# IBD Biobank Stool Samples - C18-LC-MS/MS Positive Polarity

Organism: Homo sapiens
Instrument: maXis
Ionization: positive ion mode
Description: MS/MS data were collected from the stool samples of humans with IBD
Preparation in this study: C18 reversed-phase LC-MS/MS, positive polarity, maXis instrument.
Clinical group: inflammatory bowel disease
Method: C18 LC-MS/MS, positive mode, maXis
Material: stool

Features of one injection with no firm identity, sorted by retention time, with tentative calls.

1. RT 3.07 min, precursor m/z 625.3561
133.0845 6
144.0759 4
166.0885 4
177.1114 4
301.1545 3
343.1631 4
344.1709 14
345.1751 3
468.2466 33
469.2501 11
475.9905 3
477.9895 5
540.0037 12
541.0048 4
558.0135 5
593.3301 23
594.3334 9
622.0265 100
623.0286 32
The ion is C34H49N4O7+. This scan alone may not settle the call. Much of the strong signal is not assigned to this ion.

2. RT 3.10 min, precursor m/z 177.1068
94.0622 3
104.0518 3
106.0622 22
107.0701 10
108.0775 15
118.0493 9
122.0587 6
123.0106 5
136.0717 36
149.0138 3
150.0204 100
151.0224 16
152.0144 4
Unassigned.

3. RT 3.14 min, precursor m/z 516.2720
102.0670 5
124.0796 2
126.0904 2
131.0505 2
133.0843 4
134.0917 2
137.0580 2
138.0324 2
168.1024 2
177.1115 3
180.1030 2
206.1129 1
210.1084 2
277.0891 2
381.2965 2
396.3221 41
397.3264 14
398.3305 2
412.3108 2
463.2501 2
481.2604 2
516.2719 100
Likely formula C27H43NO5S ([M+Na]+, ion C27H43NNaO5S+). Another ion of the same compound would help confirm this. (p = 0.74).
Assigned peaks: m/z 126.0904 C7H12NO+; m/z 137.0580 C6H10NaO2+; m/z 210.1084 C9H17NNaO3+; m/z 396.3221 C25H43NNaO+ loss of C2O4S; m/z 516.2719 C27H43NNaO5S+ (precursor)

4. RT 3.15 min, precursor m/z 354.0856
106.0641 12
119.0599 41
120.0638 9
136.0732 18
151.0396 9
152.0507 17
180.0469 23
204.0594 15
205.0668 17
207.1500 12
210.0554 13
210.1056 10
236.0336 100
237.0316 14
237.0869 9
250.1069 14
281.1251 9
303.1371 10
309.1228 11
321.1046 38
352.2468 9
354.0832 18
Likely formula C16H14F3N3OS ([M+H]+, ion C16H15F3N3OS+). Likely class: Benzimidazoles. (p = 0.89).
Chance of each structure for C16H14F3N3OS [M+H]+: 47% Cc1c(OCC(F)(F)F)ccnc1CSc1nc2ccccc2[nH]1; 53% none of these
Assigned peaks: m/z 106.0641 C7H8N+; m/z 119.0599 C7H7N2+; m/z 152.0507 C8H7FNO+; m/z 180.0469 C9H10NOS+ loss of C7H5F3N2; m/z 205.0668 C12H13OS+ loss of C4H2F3N3; m/z 210.0554 C8H11F3NS+ loss of C8H4N2O; m/z 237.0869 C14H12F3+ loss of C2H3N3OS

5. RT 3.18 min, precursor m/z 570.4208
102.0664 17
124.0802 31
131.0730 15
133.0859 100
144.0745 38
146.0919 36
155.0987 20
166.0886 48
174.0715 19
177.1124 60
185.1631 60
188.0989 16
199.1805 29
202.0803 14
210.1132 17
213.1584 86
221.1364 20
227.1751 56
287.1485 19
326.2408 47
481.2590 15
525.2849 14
Small ions: 146.0919 C5H12N3O2+, 133.0859 C6H13O3+. Possible markers: 133.0859 (polyethylene glycol unit).

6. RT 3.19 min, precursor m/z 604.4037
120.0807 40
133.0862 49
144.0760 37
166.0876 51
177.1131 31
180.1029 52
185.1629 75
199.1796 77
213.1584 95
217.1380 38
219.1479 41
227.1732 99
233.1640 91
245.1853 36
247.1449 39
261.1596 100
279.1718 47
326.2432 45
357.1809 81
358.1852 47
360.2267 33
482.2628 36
Tentative composition C32H54N5O6+. (p = 0.59).
Assigned peaks: m/z 120.0807 C8H10N+; m/z 144.0760 C5H10N3O2+; m/z 199.1796 C11H23N2O+; m/z 213.1584 C11H21N2O2+; m/z 219.1479 C13H19N2O+; m/z 233.1640 C14H21N2O+; m/z 245.1853 C12H25N2O3+; m/z 247.1449 C14H19N2O2+; m/z 261.1596 C15H21N2O2+; m/z 279.1718 C18H21N3+•; m/z 326.2432 C17H32N3O3+; m/z 357.1809 C20H25N2O4+; m/z 358.1852 C18H24N5O3+; m/z 360.2267 C20H30N3O3+

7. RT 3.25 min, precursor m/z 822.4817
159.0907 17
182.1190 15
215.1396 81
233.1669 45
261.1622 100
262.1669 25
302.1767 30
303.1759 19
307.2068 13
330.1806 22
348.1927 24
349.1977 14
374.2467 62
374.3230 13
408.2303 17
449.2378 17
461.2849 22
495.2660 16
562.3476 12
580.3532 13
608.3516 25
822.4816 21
Small ions: 159.0907 C10H11N2+. Possible markers: 159.0907 (tryptophan immonium).

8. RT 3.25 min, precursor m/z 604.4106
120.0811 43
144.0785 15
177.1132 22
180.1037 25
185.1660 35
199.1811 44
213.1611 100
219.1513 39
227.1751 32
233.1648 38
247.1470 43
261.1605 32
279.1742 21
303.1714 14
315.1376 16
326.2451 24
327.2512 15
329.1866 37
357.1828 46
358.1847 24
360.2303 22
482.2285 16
Small ions: 120.0811 C8H10N+. Possible markers: 120.0811 (phenylalanine immonium).

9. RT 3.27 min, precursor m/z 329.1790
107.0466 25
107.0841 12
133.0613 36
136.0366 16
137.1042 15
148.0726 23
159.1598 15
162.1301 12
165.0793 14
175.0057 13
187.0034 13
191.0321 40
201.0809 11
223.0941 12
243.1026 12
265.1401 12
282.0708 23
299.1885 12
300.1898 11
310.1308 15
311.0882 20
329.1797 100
Small ions: 159.1598 C7H19N4+.

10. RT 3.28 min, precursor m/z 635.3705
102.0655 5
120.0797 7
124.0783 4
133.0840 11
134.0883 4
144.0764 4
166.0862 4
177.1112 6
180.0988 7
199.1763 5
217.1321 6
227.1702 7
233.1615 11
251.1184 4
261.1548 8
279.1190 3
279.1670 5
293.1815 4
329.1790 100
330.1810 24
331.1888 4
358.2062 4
Small ions: 120.0797 C8H10N+, 102.0655 C3H8N3O+.

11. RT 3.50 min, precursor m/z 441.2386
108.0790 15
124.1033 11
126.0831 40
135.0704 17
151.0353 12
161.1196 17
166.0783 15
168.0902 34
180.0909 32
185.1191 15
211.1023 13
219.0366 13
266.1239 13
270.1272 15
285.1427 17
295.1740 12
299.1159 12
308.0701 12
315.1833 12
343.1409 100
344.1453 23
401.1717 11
Unassigned.

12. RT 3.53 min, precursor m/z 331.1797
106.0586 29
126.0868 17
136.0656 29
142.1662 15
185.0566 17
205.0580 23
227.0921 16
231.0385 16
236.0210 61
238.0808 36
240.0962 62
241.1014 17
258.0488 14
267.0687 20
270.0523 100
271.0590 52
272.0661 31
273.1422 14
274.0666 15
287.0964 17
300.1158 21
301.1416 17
No confident match or formula.

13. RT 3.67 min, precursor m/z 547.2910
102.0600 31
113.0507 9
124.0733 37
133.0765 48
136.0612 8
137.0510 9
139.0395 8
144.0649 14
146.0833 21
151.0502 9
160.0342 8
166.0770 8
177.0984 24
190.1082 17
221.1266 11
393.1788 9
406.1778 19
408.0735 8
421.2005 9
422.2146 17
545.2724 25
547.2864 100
Small ions: 144.0649 C6H10NO3+, 139.0395 C7H7O3+.

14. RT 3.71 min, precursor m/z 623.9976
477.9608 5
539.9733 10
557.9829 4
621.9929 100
Likely inorganic or metal-containing ion. (p = 0.80)

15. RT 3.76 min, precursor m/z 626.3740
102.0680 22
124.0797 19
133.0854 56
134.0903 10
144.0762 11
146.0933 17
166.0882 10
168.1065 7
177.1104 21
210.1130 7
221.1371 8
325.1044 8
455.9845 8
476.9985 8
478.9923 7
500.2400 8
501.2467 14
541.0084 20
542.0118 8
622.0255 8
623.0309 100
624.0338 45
Small ions: 144.0762 C5H10N3O2+.

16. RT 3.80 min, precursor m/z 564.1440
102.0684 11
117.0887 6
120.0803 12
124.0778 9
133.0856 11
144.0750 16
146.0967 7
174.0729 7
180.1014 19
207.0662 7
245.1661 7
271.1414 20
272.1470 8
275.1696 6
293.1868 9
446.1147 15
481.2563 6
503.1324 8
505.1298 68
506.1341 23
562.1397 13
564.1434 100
Small ions: 146.0967 C10H12N+, 120.0803 C8H10N+. Possible markers: 120.0803 (phenylalanine immonium).

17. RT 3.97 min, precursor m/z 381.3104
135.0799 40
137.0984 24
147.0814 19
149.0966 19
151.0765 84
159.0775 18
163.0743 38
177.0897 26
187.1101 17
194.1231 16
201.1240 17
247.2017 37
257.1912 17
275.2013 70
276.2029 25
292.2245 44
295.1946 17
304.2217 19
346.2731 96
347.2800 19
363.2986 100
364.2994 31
Tentative composition C22H41N2O3+.

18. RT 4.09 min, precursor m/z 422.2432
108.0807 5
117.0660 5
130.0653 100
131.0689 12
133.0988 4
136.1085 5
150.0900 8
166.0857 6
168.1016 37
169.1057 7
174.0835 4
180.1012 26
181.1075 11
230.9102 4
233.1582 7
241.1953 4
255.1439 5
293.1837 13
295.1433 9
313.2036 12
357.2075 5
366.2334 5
Tentative composition C25H32N3O3+. (p = 0.59).
Assigned peaks: m/z 108.0807 C7H10N+; m/z 117.0660 C4H9N2O2+; m/z 130.0653 C9H8N+; m/z 136.1085 C4H14N3O2+; m/z 166.0857 C9H12NO2+; m/z 168.1016 C9H14NO2+; m/z 180.1012 C10H14NO2+; m/z 241.1953 C18H25+ loss of C7H7N3O3; m/z 293.1837 C16H25N2O3+ loss of C9H7N; m/z 295.1433 C18H19N2O2+ loss of C7H13NO; m/z 313.2036 C20H27NO2+•

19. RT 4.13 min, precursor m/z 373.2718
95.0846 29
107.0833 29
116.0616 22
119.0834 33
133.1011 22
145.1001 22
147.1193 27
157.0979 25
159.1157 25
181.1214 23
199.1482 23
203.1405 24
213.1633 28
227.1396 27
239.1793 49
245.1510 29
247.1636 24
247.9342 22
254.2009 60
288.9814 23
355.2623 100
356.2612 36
The ion is C24H37O3+. Much of the strong signal is not assigned to this ion.

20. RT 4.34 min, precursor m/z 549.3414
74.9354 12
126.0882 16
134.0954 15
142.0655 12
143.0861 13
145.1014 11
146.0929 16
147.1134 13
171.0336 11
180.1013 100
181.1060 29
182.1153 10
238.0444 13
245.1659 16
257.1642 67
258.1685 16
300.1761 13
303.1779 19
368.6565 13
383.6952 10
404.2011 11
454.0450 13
Small ions: 145.1014 C11H13+, 143.0861 C11H11+, 142.0655 C10H8N+, 134.0954 C9H12N+.

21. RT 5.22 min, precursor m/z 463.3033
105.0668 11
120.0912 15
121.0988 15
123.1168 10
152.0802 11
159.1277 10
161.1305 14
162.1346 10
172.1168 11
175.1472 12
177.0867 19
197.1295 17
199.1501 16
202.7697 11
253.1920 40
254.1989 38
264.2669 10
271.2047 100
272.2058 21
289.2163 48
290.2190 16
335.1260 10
The ion is C27H43O6+. Much of the strong signal is not assigned to this ion.

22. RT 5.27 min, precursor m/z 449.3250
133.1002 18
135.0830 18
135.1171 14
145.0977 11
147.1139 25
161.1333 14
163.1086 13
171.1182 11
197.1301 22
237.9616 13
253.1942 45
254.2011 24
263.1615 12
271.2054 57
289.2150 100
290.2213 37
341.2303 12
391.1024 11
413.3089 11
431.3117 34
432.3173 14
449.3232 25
Tentative composition C27H45O5+.
